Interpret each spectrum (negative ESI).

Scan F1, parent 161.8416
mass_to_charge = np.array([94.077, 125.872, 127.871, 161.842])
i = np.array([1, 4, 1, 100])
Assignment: Likely inorganic or metal-containing ion. A better scan would help confirm this. Elutes at 4.4 min. Collision energy 30.

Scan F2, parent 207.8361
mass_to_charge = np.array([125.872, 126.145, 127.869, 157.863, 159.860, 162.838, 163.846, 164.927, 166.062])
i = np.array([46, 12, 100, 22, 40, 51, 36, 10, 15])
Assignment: Likely inorganic or metal-containing ion. Elutes at 4.4 min. Collision energy 30.

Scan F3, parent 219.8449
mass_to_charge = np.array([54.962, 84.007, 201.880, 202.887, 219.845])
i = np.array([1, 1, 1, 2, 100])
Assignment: Likely inorganic or metal-containing ion. Elutes at 4.4 min. Collision energy 30.

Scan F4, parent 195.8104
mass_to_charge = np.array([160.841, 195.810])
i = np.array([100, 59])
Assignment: Likely inorganic or metal-containing ion. Elutes at 4.4 min. Collision energy 30.

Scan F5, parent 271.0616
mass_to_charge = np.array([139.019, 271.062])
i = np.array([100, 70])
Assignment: Candidate ion formulas, none certain: C15H11O5- 0.82. If right, neutral C15H12O5, [M-H]-. Precursor loses C5H8O4 to 139.019. Elutes at 4.4 min. Collision energy 30.

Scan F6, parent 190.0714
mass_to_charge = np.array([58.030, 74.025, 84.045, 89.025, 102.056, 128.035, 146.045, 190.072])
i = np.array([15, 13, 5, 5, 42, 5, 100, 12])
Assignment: [M-H]- of C7H13NO5; best candidate, uncertain: N-lactoylthreonine, CC(O)C(=O)NC(C(=O)O)C(C)O. Class: Carboxylic acids and derivatives. Elutes at 4.4 min. Collision energy 30.
Chance of each structure for C7H13NO5 [M-H]-: N-lactoylthreonine, CC(O)C(=O)NC(C(=O)O)C(C)O (67%) | not listed (33%)
Peak formulas, by exact mass: 190.072 = C7H12NO5- (precursor) | 146.045 = C5H8NO4- (loss of C2H4O) | 128.035 = C5H6NO3- (loss of C2H6O2) | 102.056 = C4H8NO2- (loss of C3H4O3) | 89.025 = C3H5O3- | 84.045 = C4H6NO- | 74.025 = C2H4NO2- | 58.030 = C2H4NO-

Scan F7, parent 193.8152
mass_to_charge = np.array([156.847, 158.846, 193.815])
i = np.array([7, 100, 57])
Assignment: Likely inorganic or metal-containing ion. Elutes at 4.5 min. Collision energy 30.

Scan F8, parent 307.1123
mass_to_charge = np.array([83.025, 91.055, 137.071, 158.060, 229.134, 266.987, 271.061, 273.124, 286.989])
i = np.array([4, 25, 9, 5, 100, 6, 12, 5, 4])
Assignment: Likely benzylpenilloic acid, CC1(C)SC(CNC(=O)Cc2ccccc2)NC1C(=O)O (C15H20N2O3S, [M-H]-). Class: Carboxylic acids and derivatives. Elutes at 4.5 min. Collision energy 30.
Chance of each structure for C15H20N2O3S [M-H]-: benzylpenilloic acid, CC1(C)SC(CNC(=O)Cc2ccccc2)NC1C(=O)O (71%) | not listed (29%)
Peak formulas, by exact mass: 273.124 = C15H17N2O3- (loss of H2S) | 229.134 = C14H17N2O- (loss of CH2O2S) | 158.060 = C10H8NO- | 137.071 = C7H9N2O- | 91.055 = C7H7- (piece *Cc1ccccc1) | 83.025 = C3H3N2O-

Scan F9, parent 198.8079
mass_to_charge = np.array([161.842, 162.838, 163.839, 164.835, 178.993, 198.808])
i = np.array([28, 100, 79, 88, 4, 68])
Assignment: Likely inorganic or metal-containing ion. Elutes at 4.5 min. Collision energy 30.

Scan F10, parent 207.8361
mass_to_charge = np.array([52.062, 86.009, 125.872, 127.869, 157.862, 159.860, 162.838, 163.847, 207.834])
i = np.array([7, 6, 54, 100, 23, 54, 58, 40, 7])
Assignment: Likely inorganic or metal-containing ion. Elutes at 4.5 min. Collision energy 30.

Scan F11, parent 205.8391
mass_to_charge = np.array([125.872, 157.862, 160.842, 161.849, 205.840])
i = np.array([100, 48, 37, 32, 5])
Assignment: Likely inorganic or metal-containing ion. Elutes at 4.5 min. Collision energy 30.

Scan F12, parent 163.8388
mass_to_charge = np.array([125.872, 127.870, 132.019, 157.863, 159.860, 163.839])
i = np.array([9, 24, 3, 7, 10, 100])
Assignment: Likely inorganic or metal-containing ion. Elutes at 4.5 min. Collision energy 30.

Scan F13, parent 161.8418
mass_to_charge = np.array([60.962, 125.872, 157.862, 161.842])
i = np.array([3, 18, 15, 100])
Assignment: Likely inorganic or metal-containing ion. A better scan would help confirm this. Elutes at 4.6 min. Collision energy 30.

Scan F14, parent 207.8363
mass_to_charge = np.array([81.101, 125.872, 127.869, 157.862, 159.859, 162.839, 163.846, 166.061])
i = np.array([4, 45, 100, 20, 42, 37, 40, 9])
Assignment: Likely inorganic or metal-containing ion. Elutes at 4.6 min. Collision energy 30.

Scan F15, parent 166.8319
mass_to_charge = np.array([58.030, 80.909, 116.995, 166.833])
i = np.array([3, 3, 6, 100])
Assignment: Likely inorganic or metal-containing ion. A better scan would help confirm this. Elutes at 4.6 min. Collision energy 30.

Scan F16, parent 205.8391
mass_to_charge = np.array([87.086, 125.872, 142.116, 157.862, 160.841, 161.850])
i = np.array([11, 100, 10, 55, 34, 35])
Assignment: Likely inorganic or metal-containing ion. Elutes at 4.6 min. Collision energy 30.

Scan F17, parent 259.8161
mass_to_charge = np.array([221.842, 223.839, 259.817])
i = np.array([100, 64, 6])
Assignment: Likely inorganic or metal-containing ion. Elutes at 4.6 min. Collision energy 30.

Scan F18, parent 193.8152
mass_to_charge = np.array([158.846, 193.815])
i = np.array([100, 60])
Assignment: Likely inorganic or metal-containing ion. A better scan would help confirm this. Elutes at 4.6 min. Collision energy 30.

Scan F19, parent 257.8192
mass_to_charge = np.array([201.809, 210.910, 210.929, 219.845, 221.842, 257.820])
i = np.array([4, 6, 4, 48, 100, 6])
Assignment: Likely inorganic or metal-containing ion. Elutes at 4.7 min. Collision energy 30.

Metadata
Mass spectrometer: Thermo Q Exactive HF hybrid Orbitrap
This injection: run type: pooled QC; material: HEK cells; chromatography: HILIC; XBridge BEH Amide (100 x 2.1mm,2.5um)
Dataset: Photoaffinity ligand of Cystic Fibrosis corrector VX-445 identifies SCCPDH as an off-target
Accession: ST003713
